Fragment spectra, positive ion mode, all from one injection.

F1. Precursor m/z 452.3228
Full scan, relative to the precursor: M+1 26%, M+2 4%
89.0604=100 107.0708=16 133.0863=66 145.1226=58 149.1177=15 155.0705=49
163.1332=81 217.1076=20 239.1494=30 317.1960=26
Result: Likely Bis[2-(2-butoxyethoxy)ethyl] hexandioate, CCCCOCCOCCOC(=O)CCCCC(=O)OCCOCCOCCCC (C22H42O8, [M+NH4]+). Retention time: 18.9 min. Energy setting: 27.5.
Candidates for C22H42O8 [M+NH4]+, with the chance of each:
  Bis[2-(2-butoxyethoxy)ethyl] hexandioate, CCCCOCCOCCOC(=O)CCCCC(=O)OCCOCCOCCCC, p=0.72
  other, p=0.28

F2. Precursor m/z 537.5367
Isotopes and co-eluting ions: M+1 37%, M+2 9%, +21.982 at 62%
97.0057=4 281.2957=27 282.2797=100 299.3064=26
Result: Likely N-[2-(hexadecanoylamino)ethyl]hexadecanamide, CCCCCCCCCCCCCCCC(=O)NCCNC(=O)CCCCCCCCCCCCCCC or a close isomer (C34H68N2O2, [M+H]+). Retention time: 18.9 min. Energy setting: 27.5.
Candidates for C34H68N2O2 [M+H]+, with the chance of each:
  N-[2-(hexadecanoylamino)ethyl]hexadecanamide, CCCCCCCCCCCCCCCC(=O)NCCNC(=O)CCCCCCCCCCCCCCC, p=0.73
  2-hexyl-N-[2-(2-hexyldecanoylamino)ethyl]decanamide, CCCCCCCCC(CCCCCC)C(=O)NCCNC(=O)C(CCCCCC)CCCCCCCC, p=0.04
  other, p=0.23

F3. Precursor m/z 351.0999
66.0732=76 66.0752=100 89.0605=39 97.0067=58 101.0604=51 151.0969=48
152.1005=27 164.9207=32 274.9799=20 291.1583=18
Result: Ion formula C19H20KO4+; adduct and structure open. Another ion of the same compound would help confirm this. The spectrum may be mixed. Retention time: 18.9 min. Energy setting: 27.5.

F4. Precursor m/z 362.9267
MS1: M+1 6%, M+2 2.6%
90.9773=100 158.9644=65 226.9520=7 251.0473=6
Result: Likely salt cluster ion: C5H5O10Na6+. Retention time: 18.9 min. Energy setting: 27.5.

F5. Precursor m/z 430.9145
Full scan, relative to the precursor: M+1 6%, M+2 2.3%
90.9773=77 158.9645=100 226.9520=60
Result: Likely salt cluster ion: C6H6O12Na7+. Retention time: 18.9 min. Energy setting: 27.5.

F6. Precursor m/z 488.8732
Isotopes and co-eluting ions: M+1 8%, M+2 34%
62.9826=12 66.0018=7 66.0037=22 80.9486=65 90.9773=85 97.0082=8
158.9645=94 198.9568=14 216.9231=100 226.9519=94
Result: Reads as inorganic or metal-containing ion. Retention time: 19.0 min. Energy setting: 27.5.

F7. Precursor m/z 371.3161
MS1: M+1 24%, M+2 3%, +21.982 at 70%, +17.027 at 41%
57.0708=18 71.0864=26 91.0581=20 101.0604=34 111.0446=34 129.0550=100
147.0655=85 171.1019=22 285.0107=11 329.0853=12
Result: Likely Di(2-ethylhexyl) adipate, CCCCC(CC)COC(=O)CCCCC(=O)OCC(CC)CCCC (C22H42O4, [M+H]+). Class: Fatty Acyls. Retention time: 19.0 min. Energy setting: 27.5.
Candidates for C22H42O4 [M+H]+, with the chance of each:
  Di(2-ethylhexyl) adipate, CCCCC(CC)COC(=O)CCCCC(=O)OCC(CC)CCCC, p=0.86
  other, p=0.14

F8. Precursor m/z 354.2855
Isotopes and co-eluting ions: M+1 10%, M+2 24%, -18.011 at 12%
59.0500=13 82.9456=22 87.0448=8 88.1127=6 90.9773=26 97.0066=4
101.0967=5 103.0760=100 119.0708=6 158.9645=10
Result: [M+NH4]+ of C17H36O6; best candidate, uncertain: CCCCOCCOCCOCOCCOCCOCCCC. Retention time: 19.0 min. Energy setting: 27.5.
Candidates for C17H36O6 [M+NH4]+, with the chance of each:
  CCCCOCCOCCOCOCCOCCOCCCC, p=0.61
  other, p=0.39

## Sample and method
Source: Homo sapiens
Mass spectrometer: Thermo Q Exactive Orbitrap
This injection: method: ACN phase; reversed phase C18; positive mode; treatment: adipogenic differentiation cocktail; time: day 19; extract: ACN phase; strain: TERT-hWA; material: Adipocyte spheroids
Data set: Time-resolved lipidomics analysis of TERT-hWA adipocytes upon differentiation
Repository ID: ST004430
